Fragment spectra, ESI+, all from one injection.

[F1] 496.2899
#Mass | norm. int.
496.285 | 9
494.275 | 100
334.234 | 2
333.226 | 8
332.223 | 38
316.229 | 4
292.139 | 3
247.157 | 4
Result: Best ion formula, uncertain: C26H42NO8+. RT 200 s.

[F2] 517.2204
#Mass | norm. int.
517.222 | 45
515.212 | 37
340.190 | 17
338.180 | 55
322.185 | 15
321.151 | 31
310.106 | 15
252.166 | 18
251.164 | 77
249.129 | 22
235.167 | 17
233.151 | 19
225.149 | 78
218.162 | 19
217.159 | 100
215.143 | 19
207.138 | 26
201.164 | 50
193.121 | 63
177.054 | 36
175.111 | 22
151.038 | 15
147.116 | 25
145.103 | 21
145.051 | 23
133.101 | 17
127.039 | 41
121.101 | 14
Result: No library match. No confident formula. Low-mass fragments fit 151.038 C8H7O3+, 145.051 C7H5N4+, 133.101 C10H13+, 127.039 C6H7O3+, 121.101 C9H13+. RT 208 s.

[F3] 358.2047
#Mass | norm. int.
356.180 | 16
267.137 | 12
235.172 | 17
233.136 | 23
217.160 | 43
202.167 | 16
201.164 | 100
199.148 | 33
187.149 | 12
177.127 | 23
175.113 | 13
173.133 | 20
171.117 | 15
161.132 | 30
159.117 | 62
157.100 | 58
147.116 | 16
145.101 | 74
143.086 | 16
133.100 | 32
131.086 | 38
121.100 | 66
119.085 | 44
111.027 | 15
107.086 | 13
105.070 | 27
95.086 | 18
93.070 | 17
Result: Ion C18H32NO4S+, likely [M+H]+ of C18H31NO4S; structure open. (p = 0.74). RT 213 s.
Peak formulas, by exact mass: 235.172 C12H27O2S+ (loss of C6H5NO2); 233.136 C15H21S+ (loss of C3H11NO4); 201.164 C15H21+ (loss of C3H11NO4S); 199.148 C15H19+ (loss of C3H13NO4S); 177.127 C12H17O+ (loss of C6H15NO3S); 173.133 C13H17+ (loss of C5H15NO4S); 171.117 C13H15+ (loss of C5H17NO4S); 161.132 C12H17+ (loss of C6H15NO4S); 159.117 C12H15+ (loss of C6H17NO4S); 157.100 C12H13+; 147.116 C11H15+; 145.101 C11H13+; 143.086 C11H11+; 133.100 C10H13+; 131.086 C10H11+; 121.100 C9H13+; 119.085 C9H11+; 111.027 C6H7S+; 107.086 C8H11+; 105.070 C8H9+; 95.086 C7H11+; 93.070 C7H9+

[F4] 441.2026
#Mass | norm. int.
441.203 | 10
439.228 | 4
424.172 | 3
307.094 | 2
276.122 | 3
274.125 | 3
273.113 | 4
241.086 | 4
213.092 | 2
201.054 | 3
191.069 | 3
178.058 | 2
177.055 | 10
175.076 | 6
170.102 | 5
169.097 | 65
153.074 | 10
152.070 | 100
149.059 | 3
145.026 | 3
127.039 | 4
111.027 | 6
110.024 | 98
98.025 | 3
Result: Ion C24H29N2O6+, likely [M+H]+ of C24H28N2O6; structure open. (p = 0.75). RT 213 s.
Peak formulas, by exact mass: 441.203 precursor; 273.113 C16H17O4+ (loss of C8H12N2O2); 241.086 C15H13O3+; 177.055 C10H9O3+; 175.076 C11H11O2+; 169.097 C8H13N2O2+; 152.070 C8H10NO2+; 110.024 C5H4NO2+

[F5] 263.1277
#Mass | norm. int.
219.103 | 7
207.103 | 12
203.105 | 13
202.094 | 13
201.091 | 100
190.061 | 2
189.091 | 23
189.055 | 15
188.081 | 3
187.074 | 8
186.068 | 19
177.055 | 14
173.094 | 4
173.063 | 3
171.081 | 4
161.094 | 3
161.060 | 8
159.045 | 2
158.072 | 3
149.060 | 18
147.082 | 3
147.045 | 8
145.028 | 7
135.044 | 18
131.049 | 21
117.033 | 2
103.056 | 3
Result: Ion C15H19O4+, likely [M+H]+ of C15H18O4; structure open. (p = 0.88). RT 224 s.
Peak formulas, by exact mass: 201.091 C13H13O2+ (loss of C2H6O2); 189.091 C12H13O2+ (loss of C3H6O2); 189.055 C11H9O3+ (loss of C4H10O); 187.074 C12H11O2+ (loss of C3H8O2); 186.068 C12H10O2+•; 177.055 C10H9O3+ (loss of C5H10O); 161.060 C10H9O2+ (loss of C5H10O2); 149.060 C9H9O2+ (loss of C6H10O2); 147.045 C9H7O2+ (loss of C6H12O2); 145.028 C9H5O2+ (loss of C6H14O2); 135.044 C8H7O2+ (loss of C7H12O2); 131.049 C9H7O+ (loss of C6H12O3)

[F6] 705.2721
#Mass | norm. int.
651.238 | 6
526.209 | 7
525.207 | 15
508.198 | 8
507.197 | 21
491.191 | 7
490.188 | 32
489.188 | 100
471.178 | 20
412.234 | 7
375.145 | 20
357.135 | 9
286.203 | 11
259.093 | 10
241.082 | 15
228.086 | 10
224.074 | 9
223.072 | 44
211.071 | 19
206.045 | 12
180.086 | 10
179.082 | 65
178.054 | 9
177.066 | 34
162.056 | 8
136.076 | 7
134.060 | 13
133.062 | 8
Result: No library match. No confident formula. Neutral losses: C6H12O6 to 525.207. RT 198 s.

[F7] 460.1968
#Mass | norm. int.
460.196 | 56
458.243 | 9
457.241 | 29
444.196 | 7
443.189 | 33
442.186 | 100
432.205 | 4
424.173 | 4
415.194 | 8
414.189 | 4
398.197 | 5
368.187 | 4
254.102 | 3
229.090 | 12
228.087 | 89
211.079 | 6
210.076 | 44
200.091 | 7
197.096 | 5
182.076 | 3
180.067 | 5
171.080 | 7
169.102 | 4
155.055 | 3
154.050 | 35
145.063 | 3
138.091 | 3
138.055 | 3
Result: Best ion formula, uncertain: C24H30NO8+. (p = 0.69). RT 213 s.
Peak formulas, by exact mass: 460.196 precursor; 442.186 C24H28NO7+ (loss of H2O); 368.187 C22H26NO4+ (loss of C2H4O4); 228.087 C10H14NO5+; 210.076 C10H12NO4+; 200.091 C9H14NO4+; 197.096 C14H13O+; 171.080 C12H11O+; 154.050 C7H8NO3+

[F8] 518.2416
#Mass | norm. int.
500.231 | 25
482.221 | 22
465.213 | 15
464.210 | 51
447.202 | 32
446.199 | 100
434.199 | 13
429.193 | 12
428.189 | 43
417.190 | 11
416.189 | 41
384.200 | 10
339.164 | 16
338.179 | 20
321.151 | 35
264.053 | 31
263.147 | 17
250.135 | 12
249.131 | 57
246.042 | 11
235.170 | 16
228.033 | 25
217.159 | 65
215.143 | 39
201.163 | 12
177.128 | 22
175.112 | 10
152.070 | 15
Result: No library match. Formula candidates: C24H40NO9S+, score 0.65. Assuming C24H40NO9S+: peaks explained: 500.231 C24H38NO8S+, 482.221 C24H36NO7S+, 464.210 C24H34NO6S+, 446.199 C24H32NO5S+, 434.199 C23H32NO5S+, 428.189 C24H30NO4S+, 416.189 C23H30NO4S+, 384.200 C23H30NO2S+, 339.164 C14H27O9+, 338.179 C18H28NO3S+, 321.151 C18H25O3S+, 264.053 C9H14NO6S+, 263.147 C16H23OS+, 249.131 C15H21OS+, 246.042 C9H12NO5S+, 235.170 C15H23O2+, 228.033 C9H10NO4S+, 217.159 C15H21O+, 215.143 C15H19O+, 201.163 C15H21+, 177.128 C12H17O+, 175.112 C12H15O+, 152.070 C8H10NO2+. Neutral losses: H2O to 500.231, 2 H2O to 482.221, 3 H2O to 464.210, C6H12O6 to 338.179. RT 216 s.

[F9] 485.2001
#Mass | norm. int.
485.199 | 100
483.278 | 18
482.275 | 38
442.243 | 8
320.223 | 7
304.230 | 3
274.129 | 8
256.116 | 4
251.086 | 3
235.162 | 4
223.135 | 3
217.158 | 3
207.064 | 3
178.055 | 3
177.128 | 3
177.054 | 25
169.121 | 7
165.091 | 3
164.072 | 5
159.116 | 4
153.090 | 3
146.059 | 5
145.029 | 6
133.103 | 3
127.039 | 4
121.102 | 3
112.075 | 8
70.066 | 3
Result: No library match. No confident formula. Low-mass fragments fit 127.039 C6H7O3+, 112.075 C6H10NO+. RT 207 s.

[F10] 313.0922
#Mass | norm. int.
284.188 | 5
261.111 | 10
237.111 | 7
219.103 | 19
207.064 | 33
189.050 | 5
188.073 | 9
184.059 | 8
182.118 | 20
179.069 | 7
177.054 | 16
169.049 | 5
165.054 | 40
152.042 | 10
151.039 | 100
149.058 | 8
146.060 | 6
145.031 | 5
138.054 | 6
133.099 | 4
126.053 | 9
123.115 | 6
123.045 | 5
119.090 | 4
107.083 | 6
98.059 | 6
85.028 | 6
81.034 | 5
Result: Best ion formula, uncertain: C14H17O8+. (p = 0.78). RT 208 s.
Peak formulas, by exact mass: 207.064 C11H11O4+ (loss of C3H6O4); 177.054 C10H9O3+ (loss of C4H8O5); 169.049 C8H9O4+ (loss of C6H8O4); 165.054 C9H9O3+ (loss of C5H8O5); 151.039 C8H7O3+ (loss of C6H10O5); 123.045 C7H7O2+ (loss of C7H10O6); 85.028 C4H5O2+; 81.034 C5H5O+

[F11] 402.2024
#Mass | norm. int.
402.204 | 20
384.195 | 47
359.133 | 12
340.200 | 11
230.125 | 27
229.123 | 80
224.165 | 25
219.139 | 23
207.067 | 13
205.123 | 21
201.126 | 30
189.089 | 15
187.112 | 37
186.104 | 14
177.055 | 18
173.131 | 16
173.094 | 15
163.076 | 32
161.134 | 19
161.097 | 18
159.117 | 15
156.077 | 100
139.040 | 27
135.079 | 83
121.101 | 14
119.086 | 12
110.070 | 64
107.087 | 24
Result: Ion C21H28N3O5+, likely [M+H]+ of C21H27N3O5; structure open. (p = 0.74). RT 203 s.
Peak formulas, by exact mass: 402.204 precursor; 229.123 C15H17O2+ (loss of C6H11N3O3); 224.165 C13H22NO2+ (loss of C8H6N2O3); 219.139 C14H19O2+ (loss of C7H9N3O3); 205.123 C13H17O2+ (loss of C8H11N3O3); 201.126 C12H15N3+•; 189.089 C10H11N3O+•; 187.112 C13H15O+; 186.104 C13H14O+•; 177.055 C10H9O3+; 173.094 C10H11N3+•; 159.117 C12H15+; 156.077 C6H10N3O2+; 135.079 C7H9N3+•; 121.101 C9H13+; 119.086 C9H11+; 110.070 C5H8N3+
Ranked candidates for C21H27N3O5 [M+H]+: CC(C=CC1(O)C(C)=CC(=O)CC1(C)C)=CC(=O)NC(Cc1cnc[nH]1)C(=O)O: 43%; none of these: 57%

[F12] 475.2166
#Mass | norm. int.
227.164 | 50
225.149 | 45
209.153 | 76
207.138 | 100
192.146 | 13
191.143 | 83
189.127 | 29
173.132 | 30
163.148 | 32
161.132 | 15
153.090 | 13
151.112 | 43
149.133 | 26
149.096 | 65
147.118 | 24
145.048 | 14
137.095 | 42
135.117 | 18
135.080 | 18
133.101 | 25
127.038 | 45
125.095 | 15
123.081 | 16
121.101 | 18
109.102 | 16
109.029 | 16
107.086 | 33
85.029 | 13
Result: Ion C22H35O11+, likely [M+H]+ of C22H34O11; structure open. (p = 0.78). RT 233 s.
Peak formulas, by exact mass: 227.164 C13H23O3+; 225.149 C13H21O3+; 209.153 C13H21O2+; 207.138 C13H19O2+; 191.143 C13H19O+; 189.127 C13H17O+; 173.132 C13H17+; 163.148 C12H19+; 161.132 C12H17+; 153.090 C9H13O2+; 151.112 C10H15O+; 149.133 C11H17+; 149.096 C10H13O+; 147.118 C11H15+; 137.095 C9H13O+; 135.117 C10H15+; 135.080 C9H11O+; 133.101 C10H13+; 127.038 C6H7O3+; 123.081 C8H11O+; 121.101 C9H13+; 109.102 C8H13+; 109.029 C6H5O2+; 107.086 C8H11+; 85.029 C4H5O2+

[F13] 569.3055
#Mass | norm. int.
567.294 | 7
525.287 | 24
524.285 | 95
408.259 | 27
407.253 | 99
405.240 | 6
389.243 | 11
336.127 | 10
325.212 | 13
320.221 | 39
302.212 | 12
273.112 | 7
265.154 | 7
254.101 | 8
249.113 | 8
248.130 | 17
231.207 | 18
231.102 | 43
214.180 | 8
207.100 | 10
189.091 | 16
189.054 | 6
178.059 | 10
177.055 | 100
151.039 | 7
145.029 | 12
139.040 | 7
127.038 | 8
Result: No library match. No confident formula. Neutral losses: CH3NO to 524.285, C6H10O5 to 407.253, C6H12O6 to 389.243. RT 205 s.

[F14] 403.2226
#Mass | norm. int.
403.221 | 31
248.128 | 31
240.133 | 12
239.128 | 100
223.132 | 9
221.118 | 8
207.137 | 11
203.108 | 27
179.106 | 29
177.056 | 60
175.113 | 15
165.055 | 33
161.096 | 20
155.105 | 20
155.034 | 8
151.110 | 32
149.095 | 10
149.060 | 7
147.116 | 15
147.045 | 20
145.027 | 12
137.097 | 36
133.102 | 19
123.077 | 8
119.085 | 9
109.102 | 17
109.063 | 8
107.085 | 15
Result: Best ion formula, uncertain: C22H31N2O5+. (p = 0.79). RT 210 s.
Peak formulas, by exact mass: 403.221 precursor; 248.128 C14H18NO3+ (loss of C8H13NO2); 239.128 C13H19O4+ (loss of C9H12N2O); 223.132 C13H19O3+ (loss of C9H12N2O2); 221.118 C13H17O3+ (loss of C9H14N2O2); 179.106 C11H15O2+; 165.055 C9H9O3+; 161.096 C11H13O+; 155.034 C7H7O4+; 149.095 C10H13O+; 149.060 C9H9O2+; 147.116 C11H15+; 145.027 C9H5O2+; 137.097 C9H13O+; 123.077 C3H11N2O3+; 119.085 C9H11+; 107.085 C8H11+

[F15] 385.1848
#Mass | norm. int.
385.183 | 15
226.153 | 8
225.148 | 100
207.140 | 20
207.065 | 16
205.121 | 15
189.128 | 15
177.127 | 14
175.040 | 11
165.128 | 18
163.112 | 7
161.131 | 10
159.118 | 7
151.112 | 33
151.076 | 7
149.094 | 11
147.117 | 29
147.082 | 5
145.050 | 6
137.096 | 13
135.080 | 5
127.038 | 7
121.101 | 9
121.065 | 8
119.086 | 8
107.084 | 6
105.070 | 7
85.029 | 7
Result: Ion C19H29O8+, likely [M+H]+ of C19H28O8; structure open. (p = 0.74). RT 203 s.
Peak formulas, by exact mass: 385.183 precursor; 225.148 C13H21O3+ (loss of C6H8O5); 207.065 C11H11O4+ (loss of C8H18O4); 189.128 C13H17O+ (loss of C6H12O7); 177.127 C12H17O+; 175.040 C10H7O3+; 165.128 C11H17O+; 163.112 C11H15O+; 161.131 C12H17+; 159.118 C12H15+; 151.112 C10H15O+; 151.076 C9H11O2+; 147.117 C11H15+; 145.050 C6H9O4+; 137.096 C9H13O+; 135.080 C9H11O+; 127.038 C6H7O3+; 121.101 C9H13+; 121.065 C8H9O+; 119.086 C9H11+; 105.070 C8H9+; 85.029 C4H5O2+

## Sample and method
Source given for the study: food metagenome
Mass spectrometer: maXis
Study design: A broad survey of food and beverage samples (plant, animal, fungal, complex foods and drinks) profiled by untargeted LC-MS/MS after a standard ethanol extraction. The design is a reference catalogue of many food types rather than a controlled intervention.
Sample: method: C18 reverse phase UHPLC, ESI positive, Bruker maXis impact HD; material: Orange_peel; food category: food_source_plant; extract: ethanol-water (19:1); setting: solid material, frozen
Dataset: GFOP - Food - Beverage - Data set 1
